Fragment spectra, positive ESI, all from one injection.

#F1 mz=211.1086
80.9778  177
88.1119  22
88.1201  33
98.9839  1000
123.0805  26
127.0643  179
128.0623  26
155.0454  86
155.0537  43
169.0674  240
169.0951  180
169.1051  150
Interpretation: C8H20O4P+; most likely C8H19O4P as [M+H]+. No structure assigned. Class: Organic phosphoric acids and derivatives. This scan alone may not settle the call. (p = 0.85). Retention 1.1 min.
Chance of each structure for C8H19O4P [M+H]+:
  35% Di-n-butyl phosphate, CCCCOP(=O)(O)OCCCC
  4% butyl 2-methylpropyl hydrogen phosphate, CCCCOP(=O)(O)OCC(C)C
  3% Octyl dihydrogen phosphate, CCCCCCCCOP(=O)(O)O
  58% other
Peaks:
  m/z 98.9839 H4O4P+

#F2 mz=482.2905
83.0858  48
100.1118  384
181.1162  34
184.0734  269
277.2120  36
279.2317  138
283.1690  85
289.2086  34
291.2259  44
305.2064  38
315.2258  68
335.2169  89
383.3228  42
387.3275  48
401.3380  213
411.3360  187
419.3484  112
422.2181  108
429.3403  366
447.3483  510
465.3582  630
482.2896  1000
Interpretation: Small ions: 100.1118 C6H14N+, 83.0858 C6H11+. Formula: undetermined. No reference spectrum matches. Retention 1.1 min.

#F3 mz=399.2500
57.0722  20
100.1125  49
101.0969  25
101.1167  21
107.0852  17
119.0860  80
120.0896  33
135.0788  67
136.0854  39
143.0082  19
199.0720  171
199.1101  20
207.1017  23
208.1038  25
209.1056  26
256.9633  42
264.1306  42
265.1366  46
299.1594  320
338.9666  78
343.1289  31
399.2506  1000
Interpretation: Best ion formula, uncertain: C18H40O7P+. Retention 1.1 min.

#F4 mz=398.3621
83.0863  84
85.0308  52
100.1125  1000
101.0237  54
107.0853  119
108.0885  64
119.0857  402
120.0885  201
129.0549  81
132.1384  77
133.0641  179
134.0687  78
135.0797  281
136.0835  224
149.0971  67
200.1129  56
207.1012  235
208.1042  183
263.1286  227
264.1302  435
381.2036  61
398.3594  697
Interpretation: The ion is C24H48NO3+. This scan alone may not settle the call. (p = 0.91). Retention 1.1 min.
Peaks:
  m/z 83.0863 C6H11+
  m/z 100.1125 C6H14N+
  m/z 101.0237 C4H5O3+
  m/z 107.0853 C8H11+
  m/z 119.0857 C9H11+
  m/z 129.0549 C6H9O3+
  m/z 132.1384 C7H18NO+
  m/z 133.0641 C9H9O+
  m/z 135.0797 C9H11O+
  m/z 398.3594 C24H48NO3+ precursor

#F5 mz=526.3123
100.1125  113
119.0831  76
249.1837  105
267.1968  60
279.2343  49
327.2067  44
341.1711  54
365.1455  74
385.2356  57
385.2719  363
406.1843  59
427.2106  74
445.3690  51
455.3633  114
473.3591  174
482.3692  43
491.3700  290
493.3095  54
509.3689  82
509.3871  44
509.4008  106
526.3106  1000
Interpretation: Small ions: 100.1125 C6H14N+. Formula: undetermined. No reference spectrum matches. Retention 1.1 min.

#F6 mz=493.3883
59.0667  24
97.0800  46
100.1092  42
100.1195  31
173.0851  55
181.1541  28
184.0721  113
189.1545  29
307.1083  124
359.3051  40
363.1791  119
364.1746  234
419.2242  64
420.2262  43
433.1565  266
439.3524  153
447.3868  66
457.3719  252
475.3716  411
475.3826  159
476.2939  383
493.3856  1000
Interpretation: Best ion formula, uncertain: C30H53O5+. This scan alone may not settle the call. Retention 1.1 min.

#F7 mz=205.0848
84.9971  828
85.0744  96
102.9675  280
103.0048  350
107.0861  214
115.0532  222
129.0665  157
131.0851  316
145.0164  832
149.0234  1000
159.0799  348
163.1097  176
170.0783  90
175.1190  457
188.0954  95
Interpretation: The ion is C12H13O3+. This scan alone may not settle the call. Retention 1.1 min.

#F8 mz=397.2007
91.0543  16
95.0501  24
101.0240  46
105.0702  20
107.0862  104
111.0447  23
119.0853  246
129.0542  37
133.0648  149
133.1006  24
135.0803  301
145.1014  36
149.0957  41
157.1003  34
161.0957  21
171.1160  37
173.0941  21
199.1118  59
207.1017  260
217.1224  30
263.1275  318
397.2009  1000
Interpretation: Best ion formula, uncertain: C24H29O5+. (p = 0.58). Retention 1.1 min.
Chance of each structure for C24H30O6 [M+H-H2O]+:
  10% Dimethyldibenzylidene sorbitol, Cc1ccc(C2OC3COC(c4ccc(C)c(C)c4)OC3C(C(O)CO)O2)cc1C
  3% Cc1cc(C)cc(C2OC3COC(c4cc(C)cc(C)c4)OC3C(C(O)CO)O2)c1
  87% other
Peaks:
  m/z 91.0543 C7H7+
  m/z 101.0240 C4H5O3+
  m/z 105.0702 C8H9+
  m/z 107.0862 C8H11+
  m/z 111.0447 C6H7O2+
  m/z 119.0853 C9H11+
  m/z 129.0542 C6H9O3+
  m/z 133.0648 C9H9O+
  m/z 133.1006 C10H13+
  m/z 135.0803 C9H11O+
  m/z 145.1014 C11H13+
  m/z 149.0957 C10H13O+
  m/z 157.1003 C12H13+
  m/z 161.0957 C11H13O+
  m/z 171.1160 C13H15+
  m/z 199.1118 C14H15O+
  m/z 207.1017 C12H15O3+
  m/z 217.1224 C14H17O2+
  m/z 263.1275 C15H19O4+
  m/z 397.2009 C24H29O5+ precursor

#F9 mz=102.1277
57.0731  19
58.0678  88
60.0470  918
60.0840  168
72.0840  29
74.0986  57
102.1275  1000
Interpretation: Best ion formula, uncertain: C6H16N+. Retention 1.1 min.

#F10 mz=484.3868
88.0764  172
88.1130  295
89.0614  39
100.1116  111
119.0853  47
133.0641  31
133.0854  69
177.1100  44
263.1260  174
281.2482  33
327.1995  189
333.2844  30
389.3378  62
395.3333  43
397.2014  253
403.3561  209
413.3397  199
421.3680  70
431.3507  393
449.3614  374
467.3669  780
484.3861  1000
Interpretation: Small ions: 119.0853 C9H11+, 100.1116 C6H14N+, 88.0764 C4H10NO+. Formula: undetermined. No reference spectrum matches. Retention 1.1 min.

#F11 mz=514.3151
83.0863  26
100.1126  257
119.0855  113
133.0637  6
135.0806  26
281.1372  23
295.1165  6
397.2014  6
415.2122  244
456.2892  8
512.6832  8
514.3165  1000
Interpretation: Tentative formulas, best first: C30H44NO6+ 0.55. Under C30H44NO6+: peaks explained: 415.2122 C24H31O6+, 281.1372 C15H21O5+, 135.0806 C9H11O+, 119.0855 C9H11+, 100.1126 C6H14N+, 83.0863 C6H11+. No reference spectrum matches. Retention 1.1 min.

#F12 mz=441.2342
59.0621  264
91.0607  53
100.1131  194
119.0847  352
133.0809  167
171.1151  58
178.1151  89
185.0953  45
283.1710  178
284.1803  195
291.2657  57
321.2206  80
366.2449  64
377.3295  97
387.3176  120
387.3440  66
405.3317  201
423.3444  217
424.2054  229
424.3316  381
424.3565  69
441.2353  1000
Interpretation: Small ions: 119.0847 C9H11+. Formula: undetermined. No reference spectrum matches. Retention 1.1 min.

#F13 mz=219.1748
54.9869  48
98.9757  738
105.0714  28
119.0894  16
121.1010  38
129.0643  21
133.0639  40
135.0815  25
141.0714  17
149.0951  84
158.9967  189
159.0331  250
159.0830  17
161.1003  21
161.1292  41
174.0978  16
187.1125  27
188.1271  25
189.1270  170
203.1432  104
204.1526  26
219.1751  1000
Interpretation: The ion is C15H23O+. Possibly formed in the source. Retention 1.1 min.

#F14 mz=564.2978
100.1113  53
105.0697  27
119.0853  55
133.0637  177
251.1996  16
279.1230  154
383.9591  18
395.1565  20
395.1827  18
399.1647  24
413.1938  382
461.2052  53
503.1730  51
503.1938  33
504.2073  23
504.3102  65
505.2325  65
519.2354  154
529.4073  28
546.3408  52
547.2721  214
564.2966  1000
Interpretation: Best ion formula, uncertain: C33H42NO7+. This scan alone may not settle the call. (p = 0.68). Retention 1.2 min.
Peaks:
  m/z 105.0697 C8H9+
  m/z 119.0853 C9H11+
  m/z 133.0637 C9H9O+
  m/z 251.1996 C16H27O2+
  m/z 279.1230 C15H19O5+
  m/z 395.1827 C24H27O5+
  m/z 413.1938 C24H29O6+
  m/z 519.2354 C31H35O7+ loss of C2H7N
  m/z 564.2966 C33H42NO7+ precursor

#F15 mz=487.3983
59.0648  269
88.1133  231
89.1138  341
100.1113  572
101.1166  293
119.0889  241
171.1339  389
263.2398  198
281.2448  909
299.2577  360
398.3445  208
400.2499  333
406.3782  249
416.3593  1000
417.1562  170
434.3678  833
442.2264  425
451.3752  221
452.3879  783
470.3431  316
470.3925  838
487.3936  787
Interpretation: Losses from the precursor: 2 H2O to 451.3752. Small ions: 100.1113 C6H14N+. Formula: undetermined. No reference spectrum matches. Retention 1.1 min.

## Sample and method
Organism: Homo sapiens
Method: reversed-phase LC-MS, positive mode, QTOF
Material: plasma
Clinical group: healthy control
Treatment: peak exercise
Project: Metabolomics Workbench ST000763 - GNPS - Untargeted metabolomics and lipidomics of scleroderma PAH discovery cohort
